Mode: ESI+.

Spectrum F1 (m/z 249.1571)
86.0968[3]
87.0446[3]
118.0864[8] [C5H12NO2+ (loss of C7H10NNa)]
131.1292[8]
136.0732[100] [C6H11NNaO+ (loss of C6H11NO)]
137.0766[7]
138.0527[7] [C5H9NNaO2+ (loss of C7H13N)]
144.0807[4]
154.0838[6] [C6H13NNaO2+ (loss of C6H9N)]
158.0963[8] [C11H12N+ (loss of CH10NNaO2)]
166.0532[4]
170.1173[5] [C9H16NO2+ (loss of C3H6NNa)]
172.0754[5]
176.0916[4]
186.1120[6]
214.0854[5]
231.1125[5]
232.0964[11]
232.1540[14]
Annotation?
Ion formula probably C12H22N2NaO2+. Estimated probability 0.51. Elutes at 63 s.

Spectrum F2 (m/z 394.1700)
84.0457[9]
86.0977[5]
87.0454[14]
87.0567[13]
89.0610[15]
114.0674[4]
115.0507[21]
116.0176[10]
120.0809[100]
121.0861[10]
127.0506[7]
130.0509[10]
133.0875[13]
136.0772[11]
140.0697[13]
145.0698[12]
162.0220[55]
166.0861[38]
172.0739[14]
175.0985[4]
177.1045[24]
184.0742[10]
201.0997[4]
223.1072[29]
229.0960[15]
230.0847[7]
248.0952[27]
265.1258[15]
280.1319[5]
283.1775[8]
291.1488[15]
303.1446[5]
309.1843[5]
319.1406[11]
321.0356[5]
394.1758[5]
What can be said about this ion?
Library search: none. No confident formula. Neutral losses: C2H5NO2 to 319.1406. By mass alone: 130.0509 C5H8NO3+, 120.0809 C8H10N+. Often a marker: 120.0809 (phenylalanine immonium); isomers are possible. Elutes at 64 s.

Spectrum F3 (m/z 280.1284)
81.0711[3]
83.0867[3]
86.0607[5] [C4H8NO+ (loss of C9H10N2O3)]
87.0445[16] [C4H7O2+ (loss of C9H11N3O2)]
87.0557[18] [C3H7N2O+ (loss of C10H11NO3)]
88.0407[3]
89.0602[4]
91.0546[4] [C7H7+ (loss of C6H11N3O4)]
95.0868[3]
103.0392[9] [C4H7O3+ (loss of C9H11N3O)]
112.0872[9] [C5H10N3+ (loss of C8H8O4)]
115.0503[6] [C4H7N2O2+ (loss of C9H11NO2)]
120.0809[100] [C8H10N+ (loss of C5H8N2O4)]
121.0842[8]
131.0493[5] [C9H7O+ (loss of C4H11N3O3)]
136.0617[55]
149.0237[4] [C8H5O3+ (loss of C5H13N3O)]
162.0409[42]
166.0861[50] [C9H12NO2+ (loss of C4H6N2O2)]
167.0898[6]
175.0862[19] [C10H11N2O+ (loss of C3H7NO3)]
177.1021[36] [C10H13N2O+ (loss of C3H5NO3)]
178.1058[5]
182.0621[3]
200.0703[31] [C12H10NO2+ (loss of CH8N2O2)]
201.0736[5]
205.0972[5] [C11H13N2O2+ (loss of C2H5NO2)]
221.0920[16] [C11H13N2O3+ (loss of C2H5NO)]
223.1073[6] [C11H15N2O3+ (loss of C2H3NO)]
234.1248[4]
235.1108[9]
245.0924[4]
246.0756[21]
247.0830[3]
263.1034[8] [C13H15N2O4+ (loss of NH3)]
Annotation?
Tentatively asparaginyl-phenylalanine, NC(=O)CC(N)C(=O)NC(Cc1ccccc1)C(=O)O or a related isomer (C13H17N3O4, [M+H]+). Class: Carboxylic acids and derivatives. Estimated probability 0.57. Elutes at 65 s.
Chance of each structure for C13H17N3O4 [M+H]+: asparaginyl-phenylalanine, NC(=O)CC(N)C(=O)NC(Cc1ccccc1)C(=O)O 57%; other 43%

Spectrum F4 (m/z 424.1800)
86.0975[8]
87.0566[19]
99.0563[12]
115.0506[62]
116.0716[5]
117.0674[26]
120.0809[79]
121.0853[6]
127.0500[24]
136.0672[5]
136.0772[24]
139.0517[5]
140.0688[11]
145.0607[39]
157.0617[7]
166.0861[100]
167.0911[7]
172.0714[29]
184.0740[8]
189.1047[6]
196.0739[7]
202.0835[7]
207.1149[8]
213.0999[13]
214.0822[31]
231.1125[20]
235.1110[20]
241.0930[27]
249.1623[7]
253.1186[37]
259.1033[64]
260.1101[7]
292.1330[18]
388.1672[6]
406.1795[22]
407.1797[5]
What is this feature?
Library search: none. No confident formula. By mass alone: 172.0714 C6H10N3O3+, 145.0607 C5H9N2O3+, 127.0500 C5H7N2O2+, 120.0809 C8H10N+, 116.0716 C5H10NO2+, 99.0563 C4H7N2O+, 86.0975 C5H12N+. Often a marker: 120.0809 (phenylalanine immonium); isomers are possible. Elutes at 72 s.

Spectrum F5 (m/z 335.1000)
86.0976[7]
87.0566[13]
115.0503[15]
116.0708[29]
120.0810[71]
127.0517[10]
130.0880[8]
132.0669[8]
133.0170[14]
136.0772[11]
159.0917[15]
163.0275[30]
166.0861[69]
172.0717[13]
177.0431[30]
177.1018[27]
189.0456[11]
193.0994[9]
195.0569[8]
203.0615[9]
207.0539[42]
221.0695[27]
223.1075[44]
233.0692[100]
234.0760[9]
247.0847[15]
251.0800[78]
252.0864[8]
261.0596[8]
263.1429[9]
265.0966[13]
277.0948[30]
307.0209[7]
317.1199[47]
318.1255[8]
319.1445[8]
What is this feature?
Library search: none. Ranked ion formulas (unconfirmed): C12H20N2O7P+ (88% of fragment height). By mass alone: 172.0717 C6H10N3O3+, 159.0917 C10H11N2+, 120.0810 C8H10N+, 116.0708 C5H10NO2+, 115.0503 C4H7N2O2+. Often a marker: 120.0810 (phenylalanine immonium); isomers are possible. Elutes at 72 s.

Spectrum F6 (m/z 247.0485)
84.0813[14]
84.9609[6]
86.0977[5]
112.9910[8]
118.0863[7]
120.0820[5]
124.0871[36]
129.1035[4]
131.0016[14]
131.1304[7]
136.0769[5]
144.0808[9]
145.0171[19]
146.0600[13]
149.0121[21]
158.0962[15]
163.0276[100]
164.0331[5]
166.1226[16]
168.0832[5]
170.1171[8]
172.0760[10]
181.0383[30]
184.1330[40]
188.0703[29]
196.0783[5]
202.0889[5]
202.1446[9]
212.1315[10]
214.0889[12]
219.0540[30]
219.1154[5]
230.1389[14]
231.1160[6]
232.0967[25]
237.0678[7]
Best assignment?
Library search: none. No confident formula. Neutral losses: CO to 219.0540. By mass alone: 84.0813 C5H10N+. Elutes at 78 s.

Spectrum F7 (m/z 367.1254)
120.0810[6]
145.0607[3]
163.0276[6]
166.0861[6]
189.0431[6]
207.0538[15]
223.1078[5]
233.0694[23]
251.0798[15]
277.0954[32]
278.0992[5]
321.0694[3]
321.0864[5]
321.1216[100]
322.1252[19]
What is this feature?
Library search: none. Ranked ion formulas (unconfirmed): C13H24N2O8P+ (90% of fragment height). Neutral losses: CH2O2 to 321.1216. By mass alone: 120.0810 C8H10N+. Elutes at 78 s.

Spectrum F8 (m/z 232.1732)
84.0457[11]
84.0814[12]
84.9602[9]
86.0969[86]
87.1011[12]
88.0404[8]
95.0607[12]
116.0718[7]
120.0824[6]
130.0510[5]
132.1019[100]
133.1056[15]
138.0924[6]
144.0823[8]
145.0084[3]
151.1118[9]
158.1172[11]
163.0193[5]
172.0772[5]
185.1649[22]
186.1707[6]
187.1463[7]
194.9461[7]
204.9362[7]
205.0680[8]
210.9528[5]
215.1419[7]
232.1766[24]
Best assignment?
Ion C11H23N2O3+, likely [M+H]+ of C11H22N2O3; structure open. Class: Carboxylic acids and derivatives. What was isolated is the M+1 isotope of that ion. Estimated probability 0.91. Elutes at 79 s.

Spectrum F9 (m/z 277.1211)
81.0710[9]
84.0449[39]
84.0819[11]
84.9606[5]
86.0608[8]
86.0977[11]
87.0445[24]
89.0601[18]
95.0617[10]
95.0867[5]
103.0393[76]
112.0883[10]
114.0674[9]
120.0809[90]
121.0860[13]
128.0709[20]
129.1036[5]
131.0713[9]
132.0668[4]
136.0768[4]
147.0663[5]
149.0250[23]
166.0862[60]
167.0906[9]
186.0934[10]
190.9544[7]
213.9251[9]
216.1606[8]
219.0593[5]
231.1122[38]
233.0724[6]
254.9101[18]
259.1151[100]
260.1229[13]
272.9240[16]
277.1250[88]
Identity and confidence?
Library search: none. No confident formula. By mass alone: 131.0713 C6H11O3+, 120.0809 C8H10N+, 103.0393 C4H7O3+, 89.0601 C4H9O2+, 87.0445 C4H7O2+, 86.0608 C4H8NO+, 84.0449 C4H6NO+, 81.0710 C6H9+. Often a marker: 120.0809 (phenylalanine immonium), 89.0601 (polyethylene glycol unit), 84.0449 (glutamate or glutamine fragment); isomers are possible. Elutes at 79 s.

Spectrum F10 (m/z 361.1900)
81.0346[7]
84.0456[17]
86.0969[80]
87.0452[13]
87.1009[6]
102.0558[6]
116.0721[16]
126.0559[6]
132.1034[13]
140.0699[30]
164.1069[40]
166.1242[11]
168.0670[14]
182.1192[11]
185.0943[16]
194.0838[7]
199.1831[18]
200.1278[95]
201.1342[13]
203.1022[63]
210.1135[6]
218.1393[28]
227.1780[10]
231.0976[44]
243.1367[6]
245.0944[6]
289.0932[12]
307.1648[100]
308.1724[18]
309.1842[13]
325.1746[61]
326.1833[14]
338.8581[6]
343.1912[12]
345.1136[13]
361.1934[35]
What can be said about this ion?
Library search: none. No confident formula. By mass alone: 126.0559 C6H8NO2+, 102.0558 C4H8NO2+, 86.0969 C5H12N+, 81.0346 C5H5O+. Often a marker: 86.0969 (leucine or isoleucine immonium); isomers are possible. Elutes at 80 s.

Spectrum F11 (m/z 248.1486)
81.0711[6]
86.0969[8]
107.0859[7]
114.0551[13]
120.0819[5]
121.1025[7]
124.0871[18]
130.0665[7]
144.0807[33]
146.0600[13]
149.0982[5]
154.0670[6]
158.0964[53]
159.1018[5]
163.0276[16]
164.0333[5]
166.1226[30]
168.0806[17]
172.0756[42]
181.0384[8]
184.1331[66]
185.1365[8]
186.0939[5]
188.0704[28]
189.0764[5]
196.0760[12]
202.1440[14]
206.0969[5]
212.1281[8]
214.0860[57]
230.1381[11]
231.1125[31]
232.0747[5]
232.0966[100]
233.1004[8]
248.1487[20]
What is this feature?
Ion formula probably C11H22NO5+. Some main peaks are unassigned, so the spectrum may be mixed. Elutes at 82 s.

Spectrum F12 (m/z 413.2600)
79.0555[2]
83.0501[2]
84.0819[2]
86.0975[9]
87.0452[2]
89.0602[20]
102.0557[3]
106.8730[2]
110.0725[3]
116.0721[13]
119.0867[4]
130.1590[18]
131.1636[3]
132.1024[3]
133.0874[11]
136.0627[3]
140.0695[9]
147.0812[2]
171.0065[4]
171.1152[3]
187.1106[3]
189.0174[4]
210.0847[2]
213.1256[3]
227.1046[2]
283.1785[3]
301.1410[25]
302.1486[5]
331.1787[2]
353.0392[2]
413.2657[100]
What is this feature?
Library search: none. No confident formula. By mass alone: 132.1024 C6H14NO2+, 130.1590 C8H20N+, 119.0867 C9H11+, 102.0557 C4H8NO2+, 89.0602 C4H9O2+, 87.0452 C4H7O2+, 86.0975 C5H12N+, 83.0501 C5H7O+. Often a marker: 89.0602 (polyethylene glycol unit), 86.0975 (leucine or isoleucine immonium); isomers are possible. Elutes at 84 s.

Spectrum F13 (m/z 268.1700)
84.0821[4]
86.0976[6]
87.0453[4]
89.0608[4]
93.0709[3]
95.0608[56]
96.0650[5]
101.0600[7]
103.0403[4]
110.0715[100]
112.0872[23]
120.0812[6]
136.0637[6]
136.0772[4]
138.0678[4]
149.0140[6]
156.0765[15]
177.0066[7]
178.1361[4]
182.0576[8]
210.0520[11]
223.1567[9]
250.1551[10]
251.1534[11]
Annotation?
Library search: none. No confident formula. By mass alone: 120.0812 C8H10N+. Elutes at 84 s.

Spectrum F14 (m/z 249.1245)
84.0820[6]
86.0606[8] [C4H8NO+ (loss of C9H9NO2)]
86.0969[8] [C5H12N+ (loss of C8H5NO3)]
87.0454[6]
89.0609[5]
105.0713[6]
107.0870[5]
114.0552[34] [C5H8NO2+ (loss of C8H9NO)]
120.0810[10] [C8H10N+ (loss of C5H7NO3)]
121.0291[8] [C7H5O2+ (loss of C6H12N2O)]
130.0652[9] [C9H8N+ (loss of C4H9NO3)]
144.0808[39] [C10H10N+ (loss of C3H7NO3)]
146.0599[7] [C9H8NO+ (loss of C4H9NO2)]
158.0963[64] [C11H12N+ (loss of C2H5NO3)]
159.1004[8]
160.0775[5]
166.1226[11] [C10H16NO+ (loss of C3HNO2)]
168.0808[21] [C12H10N+ (loss of CH7NO3)]
169.0872[4] [C9H13O3+ (loss of C4H4N2)]
172.0756[50] [C11H10NO+ (loss of C2H7NO2)]
173.0797[7]
184.1332[32]
185.1366[8]
186.0936[5]
188.0704[15] [C11H10NO2+ (loss of C2H7NO)]
196.0759[14] [C13H10NO+ (loss of 2 H2O + NH3)]
202.1466[6]
206.0946[7]
214.0861[59] [C13H12NO2+ (loss of H2O + NH3)]
215.0894[8]
230.1417[5]
231.1127[30] [C13H15N2O2+ (loss of H2O)]
232.0744[6]
232.0965[100] [C13H14NO3+ (loss of NH3)]
233.1008[18]
249.1265[17] [C13H17N2O3+ (precursor)]
What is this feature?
Ion C13H17N2O3+, likely [M+H]+ of C13H16N2O3; structure open. Estimated probability 0.77. Elutes at 85 s.
Chance of each structure for C13H16N2O3 [M+H]+: 2-amino-3-[2-(2-hydroxyethyl)-1H-indol-3-yl]propanoic acid, NC(Cc1c(CCO)[nH]c2ccccc12)C(=O)O 19%; NC(CC12OCCC1Nc1ccccc12)C(=O)O 3%; NC(CC12CCOC1Nc1ccccc12)C(=O)O 3%; other 75%

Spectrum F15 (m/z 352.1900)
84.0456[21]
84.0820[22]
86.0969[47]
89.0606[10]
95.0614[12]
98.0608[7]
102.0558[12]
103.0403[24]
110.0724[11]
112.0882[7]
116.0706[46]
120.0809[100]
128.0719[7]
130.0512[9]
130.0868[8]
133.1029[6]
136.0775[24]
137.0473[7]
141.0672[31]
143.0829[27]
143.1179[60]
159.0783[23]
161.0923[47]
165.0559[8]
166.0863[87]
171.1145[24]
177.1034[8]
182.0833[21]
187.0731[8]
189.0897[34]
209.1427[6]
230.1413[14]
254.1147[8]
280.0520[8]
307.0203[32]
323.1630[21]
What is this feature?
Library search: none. No confident formula. By mass alone: 161.0923 C6H13N2O3+, 130.0868 C6H12NO2+, 120.0809 C8H10N+, 116.0706 C5H10NO2+, 102.0558 C4H8NO2+, 98.0608 C5H8NO+, 95.0614 C5H7N2+, 89.0606 C4H9O2+, 86.0969 C5H12N+. Often a marker: 120.0809 (phenylalanine immonium), 86.0969 (leucine or isoleucine immonium); isomers are possible. Elutes at 88 s.

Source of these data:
Organism or sample type: Homo sapiens
Instrument: Q Exactive
Preparation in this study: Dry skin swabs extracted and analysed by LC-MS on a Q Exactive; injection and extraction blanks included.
Run details: clinical group: post rupture; time: 10 days since placement; material: skin swab, left hip (dry swab)
Project: Swabs from Forensics Body Decomposition Project
